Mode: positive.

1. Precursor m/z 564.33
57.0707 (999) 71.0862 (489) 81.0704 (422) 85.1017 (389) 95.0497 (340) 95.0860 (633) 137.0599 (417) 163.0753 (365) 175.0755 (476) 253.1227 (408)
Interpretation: Small ions: 137.0599 C8H9O2+, 95.0860 C7H11+, 95.0497 C6H7O+, 85.1017 C6H13+, 81.0704 C6H9+. It comes off at 7.0 min.

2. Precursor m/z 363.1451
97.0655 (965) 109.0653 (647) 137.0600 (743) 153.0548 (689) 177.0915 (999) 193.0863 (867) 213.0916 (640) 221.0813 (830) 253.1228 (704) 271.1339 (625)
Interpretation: Small ions: 153.0548 C8H9O3+, 137.0600 C8H9O2+, 109.0653 C7H9O+, 97.0655 C6H9O+. It comes off at 7.0 min.

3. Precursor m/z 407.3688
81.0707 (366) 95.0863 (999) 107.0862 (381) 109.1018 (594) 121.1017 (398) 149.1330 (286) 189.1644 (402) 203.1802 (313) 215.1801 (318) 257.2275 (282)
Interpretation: Small ions: 149.1330 C11H17+, 109.1018 C8H13+, 107.0862 C8H11+. It comes off at 7.0 min.

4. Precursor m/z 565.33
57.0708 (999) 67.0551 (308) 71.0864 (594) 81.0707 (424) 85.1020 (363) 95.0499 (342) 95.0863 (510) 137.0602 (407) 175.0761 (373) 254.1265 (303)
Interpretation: Small ions: 137.0602 C8H9O2+. It comes off at 7.0 min.

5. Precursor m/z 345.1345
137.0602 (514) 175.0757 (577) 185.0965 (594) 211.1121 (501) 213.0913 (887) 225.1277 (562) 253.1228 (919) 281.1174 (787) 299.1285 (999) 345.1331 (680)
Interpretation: Small ions: 137.0602 C8H9O2+. It comes off at 7.0 min.

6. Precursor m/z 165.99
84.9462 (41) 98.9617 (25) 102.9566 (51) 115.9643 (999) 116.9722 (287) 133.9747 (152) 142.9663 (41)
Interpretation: Reads as inorganic or metal-containing ion. It comes off at 7.1 min.

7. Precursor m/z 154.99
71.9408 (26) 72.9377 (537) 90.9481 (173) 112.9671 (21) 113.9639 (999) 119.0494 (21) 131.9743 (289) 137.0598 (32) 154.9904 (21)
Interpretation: Reads as inorganic or metal-containing ion. It comes off at 7.1 min.

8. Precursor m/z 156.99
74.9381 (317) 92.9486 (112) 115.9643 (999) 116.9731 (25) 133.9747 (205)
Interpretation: Reads as inorganic or metal-containing ion. It comes off at 7.1 min.

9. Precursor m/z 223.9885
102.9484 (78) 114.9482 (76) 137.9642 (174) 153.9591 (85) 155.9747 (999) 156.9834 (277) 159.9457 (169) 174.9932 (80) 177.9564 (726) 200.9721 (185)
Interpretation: Reads as inorganic or metal-containing ion. It comes off at 7.1 min.

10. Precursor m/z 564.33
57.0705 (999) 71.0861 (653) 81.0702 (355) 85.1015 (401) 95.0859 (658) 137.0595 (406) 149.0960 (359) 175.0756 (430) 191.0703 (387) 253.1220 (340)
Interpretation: Small ions: 149.0960 C10H13O+, 95.0859 C7H11+, 85.1015 C6H13+, 81.0702 C6H9+, 71.0861 C5H11+. It comes off at 7.1 min.

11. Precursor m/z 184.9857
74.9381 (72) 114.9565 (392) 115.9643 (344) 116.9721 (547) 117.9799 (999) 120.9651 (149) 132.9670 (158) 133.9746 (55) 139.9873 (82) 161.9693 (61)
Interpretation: Reads as inorganic or metal-containing ion. It comes off at 7.1 min.

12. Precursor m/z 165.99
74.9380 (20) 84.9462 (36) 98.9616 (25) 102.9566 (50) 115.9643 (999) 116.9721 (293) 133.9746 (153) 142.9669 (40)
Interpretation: Reads as inorganic or metal-containing ion. It comes off at 7.1 min.

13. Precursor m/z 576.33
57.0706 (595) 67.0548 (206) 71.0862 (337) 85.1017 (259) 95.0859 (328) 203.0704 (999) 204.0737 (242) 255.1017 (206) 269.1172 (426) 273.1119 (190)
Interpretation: Small ions: 95.0859 C7H11+, 85.1017 C6H13+, 71.0862 C5H11+, 67.0548 C5H7+. It comes off at 7.1 min.

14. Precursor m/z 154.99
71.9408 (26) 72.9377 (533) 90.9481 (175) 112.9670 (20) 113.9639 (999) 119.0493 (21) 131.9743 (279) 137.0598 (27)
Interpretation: Reads as inorganic or metal-containing ion. It comes off at 7.1 min.

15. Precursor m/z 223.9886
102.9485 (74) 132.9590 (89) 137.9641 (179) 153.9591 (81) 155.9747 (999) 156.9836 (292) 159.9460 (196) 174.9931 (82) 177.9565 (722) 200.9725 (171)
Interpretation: Reads as inorganic or metal-containing ion. It comes off at 7.1 min.

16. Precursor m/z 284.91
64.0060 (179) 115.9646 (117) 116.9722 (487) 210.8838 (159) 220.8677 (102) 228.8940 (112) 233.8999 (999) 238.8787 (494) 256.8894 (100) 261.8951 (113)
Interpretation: Reads as inorganic or metal-containing ion. It comes off at 7.1 min.

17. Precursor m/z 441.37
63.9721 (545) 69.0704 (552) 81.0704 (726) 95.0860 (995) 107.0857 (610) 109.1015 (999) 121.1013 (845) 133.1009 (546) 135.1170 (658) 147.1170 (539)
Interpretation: Small ions: 147.1170 C11H15+, 135.1170 C10H15+, 109.1015 C8H13+, 107.0857 C8H11+, 95.0860 C7H11+, 81.0704 C6H9+, 69.0704 C5H9+. It comes off at 7.1 min.

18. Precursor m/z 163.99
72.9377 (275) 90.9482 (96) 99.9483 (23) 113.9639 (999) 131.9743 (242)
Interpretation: Reads as inorganic or metal-containing ion. It comes off at 7.2 min.

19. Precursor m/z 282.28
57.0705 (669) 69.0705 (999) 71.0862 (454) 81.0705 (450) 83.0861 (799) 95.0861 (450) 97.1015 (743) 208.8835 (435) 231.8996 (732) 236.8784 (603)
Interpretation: Small ions: 97.1015 C7H13+, 95.0861 C7H11+, 83.0861 C6H11+, 81.0705 C6H9+, 71.0862 C5H11+, 69.0705 C5H9+. It comes off at 7.2 min.

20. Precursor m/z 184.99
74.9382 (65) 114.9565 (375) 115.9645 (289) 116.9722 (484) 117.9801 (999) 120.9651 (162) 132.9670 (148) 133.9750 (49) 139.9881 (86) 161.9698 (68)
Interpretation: Reads as inorganic or metal-containing ion. It comes off at 7.2 min.

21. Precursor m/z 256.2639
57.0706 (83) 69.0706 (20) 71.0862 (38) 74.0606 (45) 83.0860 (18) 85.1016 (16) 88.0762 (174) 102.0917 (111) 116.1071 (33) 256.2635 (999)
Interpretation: Small ions: 116.1071 C6H14NO+, 102.0917 C5H12NO+, 88.0762 C4H10NO+, 85.1016 C6H13+, 83.0860 C6H11+, 74.0606 C3H8NO+. It comes off at 7.2 min.

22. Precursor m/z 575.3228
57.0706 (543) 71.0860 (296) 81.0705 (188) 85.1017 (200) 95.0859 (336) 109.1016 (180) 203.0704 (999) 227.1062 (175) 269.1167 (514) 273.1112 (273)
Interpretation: Small ions: 109.1016 C8H13+, 95.0859 C7H11+, 85.1017 C6H13+, 81.0705 C6H9+, 71.0860 C5H11+. It comes off at 7.2 min.

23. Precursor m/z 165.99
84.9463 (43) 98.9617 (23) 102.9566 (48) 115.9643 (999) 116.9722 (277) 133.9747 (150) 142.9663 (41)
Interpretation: Reads as inorganic or metal-containing ion. It comes off at 7.2 min.

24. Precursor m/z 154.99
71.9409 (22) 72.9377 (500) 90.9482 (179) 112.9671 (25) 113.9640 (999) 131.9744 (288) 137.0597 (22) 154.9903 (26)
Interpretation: Reads as inorganic or metal-containing ion. It comes off at 7.2 min.

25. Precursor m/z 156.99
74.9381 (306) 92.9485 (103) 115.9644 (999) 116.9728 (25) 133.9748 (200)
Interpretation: Reads as inorganic or metal-containing ion. It comes off at 7.2 min.

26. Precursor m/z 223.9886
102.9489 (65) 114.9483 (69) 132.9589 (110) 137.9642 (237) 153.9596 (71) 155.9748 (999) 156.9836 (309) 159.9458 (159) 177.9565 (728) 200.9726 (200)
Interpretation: Reads as inorganic or metal-containing ion. It comes off at 7.2 min.

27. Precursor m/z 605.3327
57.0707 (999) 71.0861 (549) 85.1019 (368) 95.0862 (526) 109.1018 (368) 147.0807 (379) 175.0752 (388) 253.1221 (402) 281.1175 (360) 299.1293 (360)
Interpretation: Small ions: 109.1018 C8H13+, 71.0861 C5H11+. It comes off at 7.2 min.

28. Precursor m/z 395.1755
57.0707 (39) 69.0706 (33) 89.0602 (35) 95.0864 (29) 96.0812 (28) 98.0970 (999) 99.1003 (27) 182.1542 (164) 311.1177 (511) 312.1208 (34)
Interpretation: Small ions: 98.0970 C6H12N+. It comes off at 7.2 min.

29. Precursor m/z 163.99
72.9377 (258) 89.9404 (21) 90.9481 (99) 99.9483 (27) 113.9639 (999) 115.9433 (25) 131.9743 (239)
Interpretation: Reads as inorganic or metal-containing ion. It comes off at 7.2 min.

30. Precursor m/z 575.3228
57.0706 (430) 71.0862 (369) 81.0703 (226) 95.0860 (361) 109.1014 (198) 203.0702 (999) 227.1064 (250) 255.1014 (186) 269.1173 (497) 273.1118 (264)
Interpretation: Small ions: 109.1014 C8H13+, 95.0860 C7H11+, 81.0703 C6H9+. It comes off at 7.2 min.

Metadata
Organism: Euphorbiaceae
Instrument: Q-Exactive Plus
Preparation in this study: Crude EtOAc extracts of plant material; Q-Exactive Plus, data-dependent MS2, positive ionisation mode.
Material: plant crude extract
Setting: New Caledonia
Extract: ethyl acetate
Method: Q-Exactive Plus, ddMS2, positive mode
Study: New Caledonian Euphorbiaceae part1
